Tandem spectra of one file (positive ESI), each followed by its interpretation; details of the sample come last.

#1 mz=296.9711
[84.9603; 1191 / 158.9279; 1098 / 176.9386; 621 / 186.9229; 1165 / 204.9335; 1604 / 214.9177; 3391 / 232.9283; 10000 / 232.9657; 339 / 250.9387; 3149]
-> Likely inorganic or metal-containing ion. Confidence 0.80. Elutes at 23 s.

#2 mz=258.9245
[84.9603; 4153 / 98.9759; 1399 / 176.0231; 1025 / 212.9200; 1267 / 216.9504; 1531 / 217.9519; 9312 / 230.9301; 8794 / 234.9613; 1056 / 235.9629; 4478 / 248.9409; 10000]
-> Likely inorganic or metal-containing ion. Confidence 0.80. Elutes at 23 s.

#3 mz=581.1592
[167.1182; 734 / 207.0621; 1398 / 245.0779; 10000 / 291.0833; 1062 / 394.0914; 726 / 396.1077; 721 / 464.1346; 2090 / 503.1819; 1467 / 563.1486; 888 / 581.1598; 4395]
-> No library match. Ranked ion formulas (unconfirmed): C29H29N2O9S+ (score 0.23, explains 100%). Elutes at 204 s.

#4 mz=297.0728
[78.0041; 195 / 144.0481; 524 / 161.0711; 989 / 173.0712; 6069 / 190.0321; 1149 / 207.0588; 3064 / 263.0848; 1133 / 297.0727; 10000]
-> Assigned ions: 207.0588 C10H11N2OS+, 173.0712 C10H9N2O+. Ion formula probably C13H17N2O2S2+. Confidence 0.50. Elutes at 234 s.
Candidates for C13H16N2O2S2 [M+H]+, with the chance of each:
- OCC1CSC(C2CSC(c3ccccc3O)=N2)N1: 26%
- none of these: 74%

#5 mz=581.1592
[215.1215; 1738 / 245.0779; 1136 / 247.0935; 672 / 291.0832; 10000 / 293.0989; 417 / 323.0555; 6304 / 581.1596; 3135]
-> The ion at 291.0832 would be the monomer if this is a proton-bound dimer. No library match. No confident formula. Elutes at 249 s.

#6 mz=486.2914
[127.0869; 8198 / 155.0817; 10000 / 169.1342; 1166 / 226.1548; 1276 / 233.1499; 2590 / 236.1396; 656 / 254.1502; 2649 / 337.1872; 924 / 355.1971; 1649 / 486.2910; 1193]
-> Main product ions: 155.0817 C7H11N2O2+, 127.0869 C6H11N2O+. Ion C22H40N5O7+, likely [M+H]+ of C22H39N5O7; structure open. Confidence 0.77. Elutes at 250 s.

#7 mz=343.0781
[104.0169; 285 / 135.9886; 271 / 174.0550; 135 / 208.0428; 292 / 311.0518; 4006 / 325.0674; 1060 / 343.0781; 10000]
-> Assigned ions: 325.0674 C14H17N2O3S2+, 311.0518 C13H15N2O3S2+, 208.0428 C10H10NO2S+, 135.9886 C3H6NOS2+, 104.0169 C3H6NOS+. Ion C14H19N2O4S2+, likely [M+H]+ of C14H18N2O4S2; structure open. Confidence 0.74. Elutes at 258 s.

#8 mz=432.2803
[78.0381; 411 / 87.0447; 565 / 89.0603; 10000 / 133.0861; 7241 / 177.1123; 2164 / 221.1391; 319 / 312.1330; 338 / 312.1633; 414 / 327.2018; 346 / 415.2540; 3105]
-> Fragment formulas: 415.2540 C18H39O10+, 133.0861 C6H13O3+, 89.0603 C4H9O2+. Likely Nonaethylene glycol, OCCOCCOCCOCCOCCOCCOCCOCCOCCO (C18H38O10, [M+NH4]+). Confidence 0.87. Elutes at 265 s.
Candidates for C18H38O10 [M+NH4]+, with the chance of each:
- Nonaethylene glycol, OCCOCCOCCOCCOCCOCCOCCOCCOCCO: 87%
- none of these: 13%

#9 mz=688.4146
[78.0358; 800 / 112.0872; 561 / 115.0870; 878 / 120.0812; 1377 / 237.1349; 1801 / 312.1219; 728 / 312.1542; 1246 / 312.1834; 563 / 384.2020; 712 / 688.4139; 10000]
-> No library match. No confident formula. Small ions: 120.0812 C8H10N+, 115.0870 C5H11N2O+. Commonly read as 120.0812 (phenylalanine immonium), though other structures fit. Elutes at 269 s.

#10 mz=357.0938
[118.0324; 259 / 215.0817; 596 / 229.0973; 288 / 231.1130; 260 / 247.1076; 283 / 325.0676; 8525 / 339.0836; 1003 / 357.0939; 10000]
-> Main product ions: 339.0836 C15H19N2O3S2+, 325.0676 C14H17N2O3S2+, 215.0817 C12H11N2O2+. Ion C15H21N2O4S2+, likely [M+H]+ of C15H20N2O4S2; structure open. Confidence 0.71. Elutes at 274 s.
Candidates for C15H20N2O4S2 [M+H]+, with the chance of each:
- bisdethiobis(methylthio)gliotoxin, CSC1(CO)C(=O)N2C3C(=CC=CC3O)CC2(SC)C(=O)N1C: 7%
- COCCN1C(=S)N(c2ccccc2OC)C2CS(=O)(=O)CC21: 4%
- none of these: 89%

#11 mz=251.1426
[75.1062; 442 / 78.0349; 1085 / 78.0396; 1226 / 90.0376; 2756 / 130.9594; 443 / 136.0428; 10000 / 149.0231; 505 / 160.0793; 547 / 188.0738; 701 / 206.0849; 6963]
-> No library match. Ranked ion formulas (unconfirmed): C10H23N2O3S+ (score 0.70, explains 76%). Top candidate: [M+H]+ of C10H22N2O3S. Under C10H23N2O3S+: fragments: 206.0849 C8H16NO3S+, 136.0428 C4H10NO2S+, 90.0376 C3H8NS+, 78.0349 C5H4N+. Neutral losses: C2H7N to 206.0849. Elutes at 274 s.

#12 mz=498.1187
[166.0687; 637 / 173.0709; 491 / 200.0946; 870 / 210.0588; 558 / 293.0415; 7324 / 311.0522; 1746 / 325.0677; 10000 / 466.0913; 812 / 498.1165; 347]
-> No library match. Ranked ion formulas (unconfirmed): C20H24N3O10S+ (score 0.25, explains 95%). Elutes at 284 s.

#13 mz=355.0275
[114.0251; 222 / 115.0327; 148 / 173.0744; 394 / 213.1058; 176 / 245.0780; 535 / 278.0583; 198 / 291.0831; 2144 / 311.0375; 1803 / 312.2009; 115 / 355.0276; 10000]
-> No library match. Ranked ion formulas (unconfirmed): C10H15N2O8S2+ (score 0.34, explains 73%). Neutral losses: CO2 to 311.0375. Elutes at 288 s.

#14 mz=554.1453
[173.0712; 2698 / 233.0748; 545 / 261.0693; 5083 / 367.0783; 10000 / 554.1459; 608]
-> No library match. Ranked ion formulas (unconfirmed): C23H28N3O11S+ (score 0.18, explains 95%). Elutes at 291 s.

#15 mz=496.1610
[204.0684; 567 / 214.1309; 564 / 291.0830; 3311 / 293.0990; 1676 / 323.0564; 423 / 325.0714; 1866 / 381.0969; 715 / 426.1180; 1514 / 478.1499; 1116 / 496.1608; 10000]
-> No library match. No confident formula. Neutral losses: H2O to 478.1499. Elutes at 297 s.

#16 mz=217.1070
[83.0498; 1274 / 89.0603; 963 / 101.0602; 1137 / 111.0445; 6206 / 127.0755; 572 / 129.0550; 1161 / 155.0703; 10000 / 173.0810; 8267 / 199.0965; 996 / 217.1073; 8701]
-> Tentatively Lactone G (AA-DEG), O=C1CCCCC(=O)OCCOCCO1 (C10H16O5, [M+H]+). Confidence 0.62. Elutes at 305 s.
Candidates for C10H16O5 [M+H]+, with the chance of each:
- Lactone G (AA-DEG), O=C1CCCCC(=O)OCCOCCO1: 62%
- none of these: 38%

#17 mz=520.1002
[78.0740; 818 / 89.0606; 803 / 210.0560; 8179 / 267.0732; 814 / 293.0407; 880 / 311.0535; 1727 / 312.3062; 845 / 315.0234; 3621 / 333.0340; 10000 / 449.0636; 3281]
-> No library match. No confident formula. Small ions: 89.0606 C4H9O2+. Elutes at 306 s.

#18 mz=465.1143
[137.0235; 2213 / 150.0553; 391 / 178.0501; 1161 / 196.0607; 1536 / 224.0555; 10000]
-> Assigned ions: 224.0555 C10H10NO5+, 137.0235 C7H5O3+. Tentatively 2,3-dihydroxy-N-benzoylserine dimer, O=C(NC(COC(=O)C(CO)NC(=O)c1cccc(O)c1O)C(=O)O)c1cccc(O)c1O (C20H20N2O11, [M+H]+). Confidence 0.58. Elutes at 312 s.
Candidates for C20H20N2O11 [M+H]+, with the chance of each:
- 2,3-dihydroxy-N-benzoylserine dimer, O=C(NC(COC(=O)C(CO)NC(=O)c1cccc(O)c1O)C(=O)O)c1cccc(O)c1O: 58%
- none of these: 42%

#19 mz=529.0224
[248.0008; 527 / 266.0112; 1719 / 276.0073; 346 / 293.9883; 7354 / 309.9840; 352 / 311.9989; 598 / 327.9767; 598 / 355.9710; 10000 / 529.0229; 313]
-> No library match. Ranked ion formulas (unconfirmed): C19H17N2O12S2+ (score 0.11, explains 97%). Elutes at 325 s.

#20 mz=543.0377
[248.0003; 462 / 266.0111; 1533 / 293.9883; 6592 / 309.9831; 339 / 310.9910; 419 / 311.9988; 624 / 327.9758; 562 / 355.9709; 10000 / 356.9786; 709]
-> Likely inorganic or metal-containing ion. Confidence 0.80. Elutes at 333 s.

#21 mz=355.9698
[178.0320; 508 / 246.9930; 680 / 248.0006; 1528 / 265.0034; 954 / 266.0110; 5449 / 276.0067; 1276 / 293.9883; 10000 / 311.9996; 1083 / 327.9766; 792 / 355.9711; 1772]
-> Reads as iron adduct ion (FeC11H10NO9+). Confidence 0.54. Elutes at 334 s.

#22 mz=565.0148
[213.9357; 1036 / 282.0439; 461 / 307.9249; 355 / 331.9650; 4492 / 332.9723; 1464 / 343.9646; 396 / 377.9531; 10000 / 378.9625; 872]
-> Likely inorganic or metal-containing ion. Confidence 0.80. Elutes at 335 s.

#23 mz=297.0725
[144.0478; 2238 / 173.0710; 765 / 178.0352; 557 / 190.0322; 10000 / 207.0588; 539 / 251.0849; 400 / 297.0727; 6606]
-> Main product ions: 251.0849 C12H15N2O2S+, 207.0588 C10H11N2OS+, 178.0352 C6H12NOS2+, 173.0710 C10H9N2O+, 144.0478 C6H10NOS+. Likely OCC1CSC(C2CSC(c3ccccc3O)=N2)N1 (C13H16N2O2S2, [M+H]+). Likely class: Phenols. Confidence 0.78. Elutes at 341 s.
Candidates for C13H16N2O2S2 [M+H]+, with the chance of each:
- OCC1CSC(C2CSC(c3ccccc3O)=N2)N1: 78%
- none of these: 22%

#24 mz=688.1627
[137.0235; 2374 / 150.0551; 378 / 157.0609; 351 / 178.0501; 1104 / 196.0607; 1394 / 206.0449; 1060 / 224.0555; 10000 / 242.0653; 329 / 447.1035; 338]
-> Assigned ions: 224.0555 C10H10NO5+, 196.0607 C9H10NO4+, 137.0235 C7H5O3+. Likely apo-Enterobactin, O=C(NC(COC(=O)C(COC(=O)C(CO)NC(=O)c1cccc(O)c1O)NC(=O)c1cccc(O)c1O)C(=O)O)c1cccc(O)c1O (C30H29N3O16, [M+H]+). Confidence 0.72. Elutes at 353 s.
Candidates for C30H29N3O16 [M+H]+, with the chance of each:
- apo-Enterobactin, O=C(NC(COC(=O)C(COC(=O)C(CO)NC(=O)c1cccc(O)c1O)NC(=O)c1cccc(O)c1O)C(=O)O)c1cccc(O)c1O: 72%
- O=C(NC(CO)C(=O)N(C(=O)c1cccc(O)c1O)C(CO)C(=O)N(C(=O)c1cccc(O)c1O)C(CO)C(=O)O)c1cccc(O)c1O: 6%
- O=C(NC(CO)C(=O)OCC(NC(=O)c1cccc(O)c1O)C(=O)OC(=O)C(CO)NC(=O)c1cccc(O)c1O)c1cccc(O)c1O: 5%
- none of these: 17%

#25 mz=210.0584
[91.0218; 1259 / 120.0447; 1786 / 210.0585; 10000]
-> Assigned ions: 120.0447 C7H6NO+, 91.0218 C3H7OS+. Tentatively Aerugine, OCC1CSC(c2ccccc2O)=N1 (C10H11NO2S, [M+H]+). Likely class: Phenols. Confidence 0.61. Elutes at 354 s.
Candidates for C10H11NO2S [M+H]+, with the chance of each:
- Aerugine, OCC1CSC(c2ccccc2O)=N1: 61%
- none of these: 39%

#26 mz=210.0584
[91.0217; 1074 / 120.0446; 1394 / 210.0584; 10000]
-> Fragments: 120.0446 C7H6NO+, 91.0217 C3H7OS+. Tentatively Aerugine, OCC1CSC(c2ccccc2O)=N1 (C10H11NO2S, [M+H]+). Likely class: Phenols. Confidence 0.61. Elutes at 359 s.
Candidates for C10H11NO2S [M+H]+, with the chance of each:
- Aerugine, OCC1CSC(c2ccccc2O)=N1: 61%
- none of these: 39%

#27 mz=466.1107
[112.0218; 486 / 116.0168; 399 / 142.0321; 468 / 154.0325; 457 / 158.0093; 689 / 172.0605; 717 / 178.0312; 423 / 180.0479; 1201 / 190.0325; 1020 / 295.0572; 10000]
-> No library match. Ranked ion formulas (unconfirmed): C20H24N3O6S2+ (score 0.21, explains 93%). Elutes at 361 s.

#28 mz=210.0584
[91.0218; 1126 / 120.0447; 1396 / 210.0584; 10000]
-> Fragments: 120.0447 C7H6NO+, 91.0218 C3H7OS+. Tentatively Aerugine, OCC1CSC(c2ccccc2O)=N1 (C10H11NO2S, [M+H]+). Confidence 0.61. Elutes at 364 s.
Candidates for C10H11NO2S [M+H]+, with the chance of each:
- Aerugine, OCC1CSC(c2ccccc2O)=N1: 61%
- none of these: 39%

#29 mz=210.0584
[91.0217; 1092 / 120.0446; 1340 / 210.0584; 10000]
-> Assigned ions: 120.0446 C7H6NO+, 91.0217 C3H7OS+. Tentatively Aerugine, OCC1CSC(c2ccccc2O)=N1 (C10H11NO2S, [M+H]+). Confidence 0.61. Elutes at 369 s.
Candidates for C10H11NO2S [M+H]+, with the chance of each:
- Aerugine, OCC1CSC(c2ccccc2O)=N1: 61%
- none of these: 39%

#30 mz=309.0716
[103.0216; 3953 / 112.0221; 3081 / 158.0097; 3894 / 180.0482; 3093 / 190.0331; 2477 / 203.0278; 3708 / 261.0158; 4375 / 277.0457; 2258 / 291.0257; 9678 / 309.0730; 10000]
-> Main product ions: 261.0158 C12H9N2OS2+, 203.0278 C10H7N2OS+, 158.0097 C6H8NS2+, 103.0216 C4H7OS+. Ion C14H17N2O2S2+, likely [M+H]+ of C14H16N2O2S2; structure open. Confidence 0.85. Elutes at 379 s.

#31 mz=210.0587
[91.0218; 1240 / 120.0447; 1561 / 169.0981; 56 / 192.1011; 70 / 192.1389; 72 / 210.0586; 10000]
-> Fragment formulas: 120.0447 C7H6NO+, 91.0218 C3H7OS+. Tentatively Aerugine, OCC1CSC(c2ccccc2O)=N1 (C10H11NO2S, [M+H]+). Confidence 0.61. Elutes at 379 s.
Candidates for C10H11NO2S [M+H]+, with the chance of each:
- Aerugine, OCC1CSC(c2ccccc2O)=N1: 61%
- none of these: 39%

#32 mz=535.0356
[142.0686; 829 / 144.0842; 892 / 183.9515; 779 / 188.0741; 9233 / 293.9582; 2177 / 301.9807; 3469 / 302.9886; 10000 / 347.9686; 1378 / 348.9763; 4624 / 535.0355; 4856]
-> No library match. Ranked ion formulas (unconfirmed): C14H19N2O18S+ (score 0.17, explains 96%). Elutes at 388 s.

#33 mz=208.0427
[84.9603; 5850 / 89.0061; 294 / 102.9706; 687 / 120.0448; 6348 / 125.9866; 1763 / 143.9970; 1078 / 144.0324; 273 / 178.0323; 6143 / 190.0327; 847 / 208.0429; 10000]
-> Peaks explained: 178.0323 C9H8NOS+, 120.0448 C7H6NO+, 89.0061 C3H5OS+. Ion C10H10NO2S+, likely [M+H]+ of C10H9NO2S; structure open. Confidence 0.86. Elutes at 391 s.

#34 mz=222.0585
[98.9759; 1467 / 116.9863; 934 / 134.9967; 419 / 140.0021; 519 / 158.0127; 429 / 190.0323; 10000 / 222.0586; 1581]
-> Reads as calcium adduct ion (CaC5H16N3O2S+). Confidence 0.66. Elutes at 392 s.

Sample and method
Species: Escherichia coli
Instrument: Q Exactive
Run details: treatment: domoic acid; strain: Nissle; method: native metabolomics; material: culture extract
Study: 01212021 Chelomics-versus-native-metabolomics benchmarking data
